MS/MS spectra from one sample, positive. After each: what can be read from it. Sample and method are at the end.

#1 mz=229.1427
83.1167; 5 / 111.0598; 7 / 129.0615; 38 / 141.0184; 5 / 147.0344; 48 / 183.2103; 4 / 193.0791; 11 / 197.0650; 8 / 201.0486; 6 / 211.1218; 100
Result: Tentative composition C12H21O4+. A better scan would help confirm this. Some main peaks are unassigned, so the spectrum may be mixed. RT = 601 s

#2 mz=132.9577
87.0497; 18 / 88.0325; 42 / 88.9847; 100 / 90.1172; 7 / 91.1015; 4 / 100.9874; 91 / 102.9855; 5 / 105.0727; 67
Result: Reads as inorganic or metal-containing ion. A better scan would help confirm this. Confidence 0.70. RT = 601 s

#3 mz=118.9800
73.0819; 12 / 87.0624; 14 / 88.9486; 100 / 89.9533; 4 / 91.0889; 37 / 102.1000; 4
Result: Reads as inorganic or metal-containing ion. A better scan would help confirm this. Confidence 0.78. RT = 600 s

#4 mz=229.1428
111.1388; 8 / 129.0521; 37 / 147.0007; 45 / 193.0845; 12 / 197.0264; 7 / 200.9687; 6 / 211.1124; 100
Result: Tentative composition C12H21O4+. A better scan would help confirm this. Some main peaks are unassigned, so the spectrum may be mixed. RT = 602 s

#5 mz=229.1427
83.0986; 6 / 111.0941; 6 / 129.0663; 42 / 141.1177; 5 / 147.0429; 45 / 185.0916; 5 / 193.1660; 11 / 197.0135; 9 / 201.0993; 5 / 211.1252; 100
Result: Tentative composition C12H21O4+. A better scan would help confirm this. Some main peaks are unassigned, so the spectrum may be mixed. RT = 598 s

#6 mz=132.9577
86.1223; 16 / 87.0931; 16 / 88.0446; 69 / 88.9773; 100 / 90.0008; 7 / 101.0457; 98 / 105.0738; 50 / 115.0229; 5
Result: Reads as inorganic or metal-containing ion. A better scan would help confirm this. Confidence 0.72. RT = 598 s

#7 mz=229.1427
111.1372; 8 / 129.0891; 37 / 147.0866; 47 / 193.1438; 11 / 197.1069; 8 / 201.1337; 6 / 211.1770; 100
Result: Tentative composition C12H21O4+. A better scan would help confirm this. Some main peaks are unassigned, so the spectrum may be mixed. RT = 600 s

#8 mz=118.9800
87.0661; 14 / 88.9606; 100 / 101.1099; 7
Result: Reads as inorganic or metal-containing ion. A better scan would help confirm this. Confidence 0.78. RT = 598 s

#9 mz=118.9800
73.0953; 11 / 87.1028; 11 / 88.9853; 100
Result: Reads as inorganic or metal-containing ion. Confidence 0.80. RT = 602 s

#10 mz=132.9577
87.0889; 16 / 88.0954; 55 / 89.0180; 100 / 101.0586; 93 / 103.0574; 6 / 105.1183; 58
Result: Reads as inorganic or metal-containing ion. A better scan would help confirm this. Confidence 0.76. RT = 599 s

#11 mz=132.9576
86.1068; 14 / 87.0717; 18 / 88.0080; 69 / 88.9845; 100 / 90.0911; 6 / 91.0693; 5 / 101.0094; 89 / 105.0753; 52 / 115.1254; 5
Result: Reads as inorganic or metal-containing ion. A better scan would help confirm this. Confidence 0.77. RT = 597 s

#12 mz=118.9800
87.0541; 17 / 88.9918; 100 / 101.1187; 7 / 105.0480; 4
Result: Reads as inorganic or metal-containing ion. A better scan would help confirm this. Confidence 0.78. RT = 601 s

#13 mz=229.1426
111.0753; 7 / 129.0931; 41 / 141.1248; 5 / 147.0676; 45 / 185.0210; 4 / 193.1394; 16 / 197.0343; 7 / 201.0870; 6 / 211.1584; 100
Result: Tentative composition C12H21O4+. A better scan would help confirm this. Some main peaks are unassigned, so the spectrum may be mixed. RT = 599 s

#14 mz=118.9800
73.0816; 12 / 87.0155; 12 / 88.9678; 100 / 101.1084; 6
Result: Reads as inorganic or metal-containing ion. A better scan would help confirm this. Confidence 0.78. RT = 599 s

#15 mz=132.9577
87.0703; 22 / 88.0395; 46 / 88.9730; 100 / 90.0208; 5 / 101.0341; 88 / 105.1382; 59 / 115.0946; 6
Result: Reads as inorganic or metal-containing ion. A better scan would help confirm this. Confidence 0.73. RT = 600 s

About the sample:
Acquired on: LTQ Orbitrap Velos (Thermo Scientific)
Run details: run type: pooled QC
Title: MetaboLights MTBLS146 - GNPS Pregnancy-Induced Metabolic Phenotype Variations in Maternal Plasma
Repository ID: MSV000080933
